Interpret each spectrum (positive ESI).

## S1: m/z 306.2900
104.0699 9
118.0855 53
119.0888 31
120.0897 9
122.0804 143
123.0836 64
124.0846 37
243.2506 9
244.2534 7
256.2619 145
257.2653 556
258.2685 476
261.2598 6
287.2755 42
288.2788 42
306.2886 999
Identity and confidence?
No confident match or formula. Retention 13.2 min.

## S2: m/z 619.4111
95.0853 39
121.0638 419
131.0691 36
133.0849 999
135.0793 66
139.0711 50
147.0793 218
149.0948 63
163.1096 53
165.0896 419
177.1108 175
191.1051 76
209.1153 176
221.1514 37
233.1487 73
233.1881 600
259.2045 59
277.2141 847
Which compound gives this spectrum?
Ranked ion formulas (unconfirmed): C31H59N2O10+, score 0.33. Retention 13.4 min.

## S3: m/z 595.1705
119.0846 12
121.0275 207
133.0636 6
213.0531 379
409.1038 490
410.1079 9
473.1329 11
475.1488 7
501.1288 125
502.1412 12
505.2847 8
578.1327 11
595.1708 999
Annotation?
Best ion formula, uncertain: C38H27O7+. Retention 13.5 min.
Peaks:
  m/z 121.0275 C7H5O2+
  m/z 213.0531 C13H9O3+
  m/z 409.1038 C26H17O5+
  m/z 501.1288 C32H21O6+ (loss of C6H6O)
  m/z 595.1708 precursor

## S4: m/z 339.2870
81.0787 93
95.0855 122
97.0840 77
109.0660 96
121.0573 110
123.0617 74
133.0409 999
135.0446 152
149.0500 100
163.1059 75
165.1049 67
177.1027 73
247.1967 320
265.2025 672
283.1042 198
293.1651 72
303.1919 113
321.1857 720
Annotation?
Ion formula C21H39O3+; adduct and structure open. This scan alone may not settle the call. Some main peaks are unassigned, so the spectrum may be mixed. Retention 12.7 min.

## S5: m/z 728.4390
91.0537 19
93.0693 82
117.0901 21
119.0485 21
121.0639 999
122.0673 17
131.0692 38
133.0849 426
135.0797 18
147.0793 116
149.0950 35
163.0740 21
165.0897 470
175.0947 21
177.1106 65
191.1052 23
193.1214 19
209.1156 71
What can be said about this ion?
Tentatively OCCOCCOCCOCCOCCOCCOCCOCCOCCOCCOCCOCCOCCOCCOc1ccccc1 (C34H62O15, [M+NH4]+). Retention 14.0 min.
Peaks:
  m/z 93.0693 C7H9+
  m/z 121.0639 C8H9O+
  m/z 133.0849 C6H13O3+
  m/z 147.0793 C10H11O+
  m/z 165.0897 C10H13O2+
  m/z 177.1106 C8H17O4+
  m/z 209.1156 C12H17O3+
Possible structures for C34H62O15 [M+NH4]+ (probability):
  OCCOCCOCCOCCOCCOCCOCCOCCOCCOCCOCCOCCOCCOCCOc1ccccc1 0.53
  other 0.47

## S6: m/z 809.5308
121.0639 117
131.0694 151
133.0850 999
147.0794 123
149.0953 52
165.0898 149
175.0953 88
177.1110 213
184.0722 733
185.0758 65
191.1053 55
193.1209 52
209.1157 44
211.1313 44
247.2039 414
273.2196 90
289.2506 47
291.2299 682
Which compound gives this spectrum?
Fragments with one fitting formula: 149.0953 C10H13O+, 133.0850 C6H13O3+, 131.0694 C6H11O3+, 121.0639 C8H9O+. Retention 13.8 min.

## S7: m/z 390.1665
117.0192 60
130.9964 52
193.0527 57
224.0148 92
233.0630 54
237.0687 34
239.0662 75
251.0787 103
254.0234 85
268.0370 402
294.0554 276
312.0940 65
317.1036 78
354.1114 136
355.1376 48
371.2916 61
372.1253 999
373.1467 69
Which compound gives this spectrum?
Best ion formula, uncertain: C24H24NO4+. This scan alone may not settle the call. Some main peaks are unassigned, so the spectrum may be mixed. Retention 12.9 min.

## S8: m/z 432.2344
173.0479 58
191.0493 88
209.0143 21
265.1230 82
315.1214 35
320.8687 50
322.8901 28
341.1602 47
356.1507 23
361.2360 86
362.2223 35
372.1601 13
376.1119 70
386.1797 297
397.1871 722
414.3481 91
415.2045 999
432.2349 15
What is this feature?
Best ion formula, uncertain: C24H34NO6+. This scan alone may not settle the call. Retention 12.6 min.

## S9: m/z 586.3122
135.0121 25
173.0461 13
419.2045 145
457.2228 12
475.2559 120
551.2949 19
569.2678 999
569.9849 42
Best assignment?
Ion formula C36H44NO6+; adduct and structure open. This scan alone may not settle the call. Some main peaks are unassigned, so the spectrum may be mixed. Retention 12.7 min.

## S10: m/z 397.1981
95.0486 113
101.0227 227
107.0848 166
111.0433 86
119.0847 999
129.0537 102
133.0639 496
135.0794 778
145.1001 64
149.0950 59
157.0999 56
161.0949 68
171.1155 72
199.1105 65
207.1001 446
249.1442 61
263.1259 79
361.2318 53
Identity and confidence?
C24H29O5+; most likely C24H28O5 as [M+H]+. No structure assigned. Retention 13.9 min.
Peaks:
  m/z 95.0486 C6H7O+
  m/z 101.0227 C4H5O3+
  m/z 107.0848 C8H11+
  m/z 111.0433 C6H7O2+
  m/z 119.0847 C9H11+
  m/z 129.0537 C6H9O3+
  m/z 133.0639 C9H9O+
  m/z 135.0794 C9H11O+
  m/z 145.1001 C11H13+
  m/z 149.0950 C10H13O+
  m/z 157.0999 C12H13+
  m/z 161.0949 C11H13O+
  m/z 171.1155 C13H15+
  m/z 199.1105 C14H15O+
  m/z 207.1001 C12H15O3+
  m/z 263.1259 C15H19O4+

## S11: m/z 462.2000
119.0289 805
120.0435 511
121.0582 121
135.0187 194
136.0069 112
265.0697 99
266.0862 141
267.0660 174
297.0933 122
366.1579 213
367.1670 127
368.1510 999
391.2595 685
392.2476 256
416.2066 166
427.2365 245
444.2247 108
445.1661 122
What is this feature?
Best ion formula, uncertain: C26H28N3O5+. This scan alone may not settle the call. Retention 12.9 min.

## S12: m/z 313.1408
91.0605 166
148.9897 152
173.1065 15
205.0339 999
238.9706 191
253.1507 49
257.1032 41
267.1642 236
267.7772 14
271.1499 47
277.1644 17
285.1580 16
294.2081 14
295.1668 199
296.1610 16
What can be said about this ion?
Ion formula C19H21O4+; adduct and structure open. This scan alone may not settle the call. Some main peaks are unassigned, so the spectrum may be mixed. Retention 13.4 min.

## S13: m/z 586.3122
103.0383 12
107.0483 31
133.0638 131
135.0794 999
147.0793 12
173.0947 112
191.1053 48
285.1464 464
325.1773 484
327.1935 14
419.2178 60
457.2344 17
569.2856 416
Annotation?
Tentatively CC(C)(c1ccc(O)cc1)c1ccc(OCC(O)COc2ccc(C(C)(C)c3ccc(OCC4CO4)cc3)cc2)cc1 or a related isomer (C36H40O6, [M+NH4]+). Likely class: Benzene and substituted derivatives. Retention 13.7 min.
Peaks:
  m/z 133.0638 C9H9O+
  m/z 135.0794 C9H11O+
  m/z 173.0947 C12H13O+
  m/z 191.1053 C12H15O2+
  m/z 285.1464 C18H21O3+
  m/z 325.1773 C21H25O3+
  m/z 419.2178 C27H31O4+
  m/z 569.2856 C36H41O6+ (loss of NH3)
Possible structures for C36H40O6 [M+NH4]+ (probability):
  CC(C)(c1ccc(O)cc1)c1ccc(OCC(O)COc2ccc(C(C)(C)c3ccc(OCC4CO4)cc3)cc2)cc1 0.22
  CC1(C)c2ccc(cc2)OCC(O)COc2ccc(cc2)C(C)(C)c2ccc(cc2)OCC(O)COc2ccc1cc2 0.22
  other 0.56

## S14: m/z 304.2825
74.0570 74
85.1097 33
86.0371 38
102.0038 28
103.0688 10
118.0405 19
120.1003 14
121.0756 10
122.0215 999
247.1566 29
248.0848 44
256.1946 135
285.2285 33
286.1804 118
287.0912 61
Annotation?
Ion formula C17H38NO3+; adduct and structure open. This scan alone may not settle the call. Some main peaks are unassigned, so the spectrum may be mixed. Retention 12.8 min.

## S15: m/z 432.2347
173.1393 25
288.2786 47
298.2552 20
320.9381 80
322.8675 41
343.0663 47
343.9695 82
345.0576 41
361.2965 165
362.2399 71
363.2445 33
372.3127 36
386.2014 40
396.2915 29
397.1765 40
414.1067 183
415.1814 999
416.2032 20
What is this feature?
Best ion formula, uncertain: C24H34NO6+. This scan alone may not settle the call. Some main peaks are unassigned, so the spectrum may be mixed. Retention 13.6 min.

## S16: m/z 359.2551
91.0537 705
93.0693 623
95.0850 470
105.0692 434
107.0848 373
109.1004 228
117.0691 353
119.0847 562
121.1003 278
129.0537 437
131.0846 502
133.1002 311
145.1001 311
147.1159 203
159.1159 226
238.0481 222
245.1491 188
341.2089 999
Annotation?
Ion formula C23H35O3+; adduct and structure open. Retention 13.9 min.
Peaks:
  m/z 91.0537 C7H7+
  m/z 93.0693 C7H9+
  m/z 95.0850 C7H11+
  m/z 105.0692 C8H9+
  m/z 107.0848 C8H11+
  m/z 109.1004 C8H13+
  m/z 117.0691 C9H9+
  m/z 119.0847 C9H11+
  m/z 121.1003 C9H13+
  m/z 129.0537 C6H9O3+
  m/z 131.0846 C10H11+
  m/z 133.1002 C10H13+
  m/z 145.1001 C11H13+
  m/z 147.1159 C11H15+
  m/z 159.1159 C12H15+

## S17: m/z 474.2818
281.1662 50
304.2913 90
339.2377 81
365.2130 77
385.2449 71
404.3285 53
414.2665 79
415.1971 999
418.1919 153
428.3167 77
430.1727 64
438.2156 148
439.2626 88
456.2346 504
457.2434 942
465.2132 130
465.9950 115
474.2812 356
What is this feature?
Best ion formula, uncertain: C27H40NO6+. This scan alone may not settle the call. Retention 13.1 min.

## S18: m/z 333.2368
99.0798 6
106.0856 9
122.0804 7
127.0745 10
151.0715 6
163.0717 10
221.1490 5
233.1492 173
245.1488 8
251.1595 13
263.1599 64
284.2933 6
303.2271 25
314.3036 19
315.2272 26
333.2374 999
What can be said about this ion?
Mass differences fit H2O to 315.2272, CH2O to 303.2271. Fragments with one fitting formula: 127.0745 C7H11O2+, 106.0856 C4H12NO2+. Ranked ion formulas (unconfirmed): C19H34NaO3+, score 0.11. Retention 13.4 min.

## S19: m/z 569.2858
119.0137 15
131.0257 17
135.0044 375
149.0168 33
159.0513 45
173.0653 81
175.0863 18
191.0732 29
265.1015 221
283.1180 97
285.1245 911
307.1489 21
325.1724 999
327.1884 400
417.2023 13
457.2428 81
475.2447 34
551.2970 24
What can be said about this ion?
Best ion formula, uncertain: C36H41O6+. This scan alone may not settle the call. Some main peaks are unassigned, so the spectrum may be mixed. Retention 12.8 min.

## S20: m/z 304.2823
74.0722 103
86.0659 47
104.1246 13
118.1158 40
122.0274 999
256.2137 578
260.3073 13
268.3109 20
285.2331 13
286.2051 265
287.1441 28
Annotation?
Best ion formula, uncertain: C17H38NO3+. This scan alone may not settle the call. Some main peaks are unassigned, so the spectrum may be mixed. Retention 13.8 min.

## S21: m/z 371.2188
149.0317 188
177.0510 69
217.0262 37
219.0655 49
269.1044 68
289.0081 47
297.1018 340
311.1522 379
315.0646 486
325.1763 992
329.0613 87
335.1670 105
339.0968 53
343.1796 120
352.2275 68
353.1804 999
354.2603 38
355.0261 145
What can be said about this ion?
Best ion formula, uncertain: C23H31O4+. Some main peaks are unassigned, so the spectrum may be mixed. Retention 12.7 min.

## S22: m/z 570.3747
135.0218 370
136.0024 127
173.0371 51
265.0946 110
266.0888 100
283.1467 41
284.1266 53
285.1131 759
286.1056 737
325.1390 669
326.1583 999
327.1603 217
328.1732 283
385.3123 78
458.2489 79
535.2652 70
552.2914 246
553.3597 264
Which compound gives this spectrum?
Best ion formula, uncertain: C34H52NO6+. Another ion of the same compound would help confirm this. Retention 12.7 min.
Peaks:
  m/z 283.1467 C22H19+
  m/z 284.1266 C17H18NO3+
  m/z 285.1131 C20H15NO+•
  m/z 286.1056 C16H16NO4+
  m/z 326.1583 C16H24NO6+
  m/z 328.1732 C16H26NO6+
  m/z 458.2489 C26H36NO6+

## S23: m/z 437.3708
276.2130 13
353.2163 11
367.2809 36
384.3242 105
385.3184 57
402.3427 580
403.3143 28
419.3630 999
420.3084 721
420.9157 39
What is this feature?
Best ion formula, uncertain: C26H49N2O3+. This scan alone may not settle the call. Some main peaks are unassigned, so the spectrum may be mixed. Retention 13.1 min.

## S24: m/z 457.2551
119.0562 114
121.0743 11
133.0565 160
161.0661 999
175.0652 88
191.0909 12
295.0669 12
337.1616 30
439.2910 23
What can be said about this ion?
Best ion formula, uncertain: C27H37O6+. This scan alone may not settle the call. Some main peaks are unassigned, so the spectrum may be mixed. Retention 13.0 min.

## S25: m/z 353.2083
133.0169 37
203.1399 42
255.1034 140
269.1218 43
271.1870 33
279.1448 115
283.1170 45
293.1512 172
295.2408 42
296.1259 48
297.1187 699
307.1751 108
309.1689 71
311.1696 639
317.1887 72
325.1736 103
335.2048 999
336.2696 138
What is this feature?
Best ion formula, uncertain: C23H29O3+. This scan alone may not settle the call. Some main peaks are unassigned, so the spectrum may be mixed. Retention 13.4 min.

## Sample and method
Organism or sample type: Homo sapiens
Acquired on: LTQ Orbitrap Velos
Preparation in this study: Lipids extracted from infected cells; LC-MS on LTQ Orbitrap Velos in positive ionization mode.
Dose: MOI 5
Treatment: mock infection
Material: cells
Strain: 2B4
Time: 0 h post-infection
Method: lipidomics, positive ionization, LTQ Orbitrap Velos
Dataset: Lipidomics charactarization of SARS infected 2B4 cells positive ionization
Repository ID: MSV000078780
